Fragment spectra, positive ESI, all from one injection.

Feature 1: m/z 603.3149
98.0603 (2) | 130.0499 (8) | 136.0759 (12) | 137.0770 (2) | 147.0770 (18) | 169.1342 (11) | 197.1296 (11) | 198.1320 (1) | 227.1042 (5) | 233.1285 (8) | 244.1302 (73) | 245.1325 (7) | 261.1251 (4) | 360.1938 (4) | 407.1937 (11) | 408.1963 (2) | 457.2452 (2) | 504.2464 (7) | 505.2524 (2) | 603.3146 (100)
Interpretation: Likely CC(C)C(N)C(=O)N1CCCC1C(=O)NC(Cc1ccc(O)cc1)C(=O)N1CCCC1C(=O)NC(CCC(N)=O)C(=O)O or a close isomer (C29H42N6O8, [M+H]+). Likely class: Polypeptides. Elutes at 136 s.
Chance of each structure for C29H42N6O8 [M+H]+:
  CC(C)C(N)C(=O)N1CCCC1C(=O)NC(Cc1ccc(O)cc1)C(=O)N1CCCC1C(=O)NC(CCC(N)=O)C(=O)O 78%
  none of these 22%
Peak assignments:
  130.0499: C5H8NO3+
  136.0759: C8H10NO+
  147.0770: C5H11N2O3+
  169.1342: C9H17N2O+
  197.1296: C10H17N2O2+
  233.1285: C13H17N2O2+
  504.2464: C24H34N5O7+ (C5H9NO lost)
  603.3146: C29H43N6O8+ precursor

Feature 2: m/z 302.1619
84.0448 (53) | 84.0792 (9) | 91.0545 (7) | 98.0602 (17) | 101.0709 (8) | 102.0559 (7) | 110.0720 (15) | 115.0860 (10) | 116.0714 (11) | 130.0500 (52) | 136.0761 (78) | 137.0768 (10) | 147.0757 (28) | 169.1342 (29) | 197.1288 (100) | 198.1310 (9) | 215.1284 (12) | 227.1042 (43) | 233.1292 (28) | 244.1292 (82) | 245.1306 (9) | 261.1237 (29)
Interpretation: By mass alone: 116.0714 C5H10NO2+, 115.0860 C5H11N2O+, 102.0559 C4H8NO2+, 101.0709 C4H9N2O+, 91.0545 C7H7+, 84.0792 C5H10N+, 84.0448 C4H6NO+. Possible markers: 84.0448 (glutamate or glutamine fragment). Ranked ion formulas (unconfirmed): C15H20N5O2+ (score 0.48, explains 84%). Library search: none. Elutes at 136 s.

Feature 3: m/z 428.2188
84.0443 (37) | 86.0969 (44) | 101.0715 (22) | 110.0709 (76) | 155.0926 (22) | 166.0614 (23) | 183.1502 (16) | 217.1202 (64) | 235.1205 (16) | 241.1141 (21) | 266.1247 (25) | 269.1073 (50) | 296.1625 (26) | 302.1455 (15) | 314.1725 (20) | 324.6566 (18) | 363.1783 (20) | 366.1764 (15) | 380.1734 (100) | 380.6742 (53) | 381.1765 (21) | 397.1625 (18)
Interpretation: By mass alone: 101.0715 C4H9N2O+, 86.0969 C5H12N+, 84.0443 C4H6NO+. Possible markers: 86.0969 (leucine or isoleucine immonium), 84.0443 (glutamate or glutamine fragment). No confident formula. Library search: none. Elutes at 138 s.

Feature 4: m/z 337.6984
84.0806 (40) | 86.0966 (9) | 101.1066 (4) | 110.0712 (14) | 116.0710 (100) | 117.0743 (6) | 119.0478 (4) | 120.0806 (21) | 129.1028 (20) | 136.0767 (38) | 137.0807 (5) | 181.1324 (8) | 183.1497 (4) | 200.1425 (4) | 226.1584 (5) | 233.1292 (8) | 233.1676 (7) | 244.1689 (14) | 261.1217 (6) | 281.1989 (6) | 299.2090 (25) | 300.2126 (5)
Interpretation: By mass alone: 116.0710 C5H10NO2+, 86.0966 C5H12N+, 84.0806 C5H10N+. Possible markers: 84.0806 (lysine or pipecolate immonium). No confident formula. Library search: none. Elutes at 138 s.

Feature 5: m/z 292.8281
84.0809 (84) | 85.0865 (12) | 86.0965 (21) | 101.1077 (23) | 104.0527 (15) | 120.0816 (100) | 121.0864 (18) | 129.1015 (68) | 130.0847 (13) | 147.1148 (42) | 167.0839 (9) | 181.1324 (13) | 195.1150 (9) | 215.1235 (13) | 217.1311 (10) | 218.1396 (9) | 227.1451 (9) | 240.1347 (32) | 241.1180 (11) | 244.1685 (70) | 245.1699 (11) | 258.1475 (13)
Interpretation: By mass alone: 86.0965 C5H12N+, 84.0809 C5H10N+. Possible markers: 86.0965 (leucine or isoleucine immonium), 84.0809 (lysine or pipecolate immonium). No confident formula. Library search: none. Elutes at 138 s.

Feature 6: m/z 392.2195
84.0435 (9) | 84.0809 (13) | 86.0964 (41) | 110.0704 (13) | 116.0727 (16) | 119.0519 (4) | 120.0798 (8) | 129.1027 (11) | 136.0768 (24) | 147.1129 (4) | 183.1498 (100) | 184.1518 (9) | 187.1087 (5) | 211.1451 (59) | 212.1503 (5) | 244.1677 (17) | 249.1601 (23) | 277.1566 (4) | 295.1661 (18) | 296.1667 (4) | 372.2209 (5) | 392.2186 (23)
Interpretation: [M+H]+ of C20H29N3O5; a weak lead is Pro-Leu-Tyr, CC(C)CC(NC(=O)C1CCCN1)C(=O)NC(Cc1ccc(O)cc1)C(=O)O or something close to it. Elutes at 138 s.
Chance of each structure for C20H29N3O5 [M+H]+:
  Pro-Leu-Tyr, CC(C)CC(NC(=O)C1CCCN1)C(=O)NC(Cc1ccc(O)cc1)C(=O)O 13%
  Pro-Ile-Tyr, CCC(C)C(NC(=O)C1CCCN1)C(=O)NC(Cc1ccc(O)cc1)C(=O)O 7%
  none of these 80%
Peak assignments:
  84.0435: C4H6NO+
  84.0809: C5H10N+
  86.0964: C5H12N+
  110.0704: C5H8N3+
  120.0798: C8H10N+
  129.1027: C6H13N2O+
  136.0768: C8H10NO+
  147.1129: C6H15N2O2+
  183.1498: C10H19N2O+
  187.1087: C8H15N2O3+
  211.1451: C11H19N2O2+
  244.1677: C16H22NO+
  249.1601: C14H21N2O2+
  295.1661: C15H23N2O4+ (C5H7NO lost)
  392.2186: C20H30N3O5+ precursor

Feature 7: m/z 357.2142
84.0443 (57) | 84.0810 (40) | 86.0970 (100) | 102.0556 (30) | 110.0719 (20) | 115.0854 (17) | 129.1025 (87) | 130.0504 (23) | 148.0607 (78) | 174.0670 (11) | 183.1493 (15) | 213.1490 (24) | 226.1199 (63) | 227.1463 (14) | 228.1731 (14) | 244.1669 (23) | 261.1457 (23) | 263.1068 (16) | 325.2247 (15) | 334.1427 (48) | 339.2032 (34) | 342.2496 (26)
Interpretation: Ion C16H29N4O5+, likely [M+H]+ of C16H28N4O5; structure open. Elutes at 139 s.
Peak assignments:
  84.0443: C4H6NO+
  84.0810: C5H10N+
  86.0970: C5H12N+
  102.0556: C4H8NO2+
  110.0719: C5H8N3+
  115.0854: C5H11N2O+
  129.1025: C6H13N2O+
  130.0504: C5H8NO3+
  148.0607: C5H10NO4+
  183.1493: C10H19N2O+
  213.1490: C12H21O3+
  261.1457: C11H21N2O5+ (C5H8N2 lost)
  339.2032: C16H27N4O4+ (H2O lost)

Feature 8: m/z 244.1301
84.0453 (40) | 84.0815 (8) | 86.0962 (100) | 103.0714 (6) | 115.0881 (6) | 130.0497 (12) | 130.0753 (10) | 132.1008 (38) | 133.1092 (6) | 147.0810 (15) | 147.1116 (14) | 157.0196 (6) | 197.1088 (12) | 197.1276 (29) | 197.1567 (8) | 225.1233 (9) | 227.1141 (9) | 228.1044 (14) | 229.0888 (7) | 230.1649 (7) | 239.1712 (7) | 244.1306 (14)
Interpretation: Ranked ion formulas (unconfirmed): C10H18N3O4+ (score 0.75, explains 53%). The first would be C10H17N3O4 as [M+H]+. If C10H18N3O4+: fragments: 147.1116 C6H15N2O2+, 132.1008 C6H14NO2+, 130.0497 C5H8NO3+, 86.0962 C5H12N+, 84.0815 C5H10N+, 84.0453 C4H6NO+. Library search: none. Elutes at 140 s.

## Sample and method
Source given for the study: Escherichia coli
Acquired on: maXis 4G
Medium: tryptic soy broth
Extract: solid-phase extraction, methanol eluate
Material: culture supernatant
Project: AMG Bloom Attack
